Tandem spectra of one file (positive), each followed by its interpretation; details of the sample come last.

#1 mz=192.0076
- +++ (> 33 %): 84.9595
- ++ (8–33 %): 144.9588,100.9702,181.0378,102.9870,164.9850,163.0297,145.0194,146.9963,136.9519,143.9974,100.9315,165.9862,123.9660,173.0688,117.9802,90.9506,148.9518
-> Likely inorganic or metal-containing ion. (p = 0.65). Observed at 21 s.

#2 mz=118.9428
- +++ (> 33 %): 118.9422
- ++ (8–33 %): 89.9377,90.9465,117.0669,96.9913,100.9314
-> Likely inorganic or metal-containing ion. (p = 0.65). Observed at 24 s.

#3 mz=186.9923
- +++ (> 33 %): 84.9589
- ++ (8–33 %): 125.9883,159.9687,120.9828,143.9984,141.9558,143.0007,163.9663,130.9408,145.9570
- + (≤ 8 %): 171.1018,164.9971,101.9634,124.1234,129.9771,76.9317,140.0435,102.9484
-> No annotation. Observed at 28 s.

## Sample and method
Instrument: maXis 4G
Run details: run type: blank
Data set: Nobel twin study blood plasma
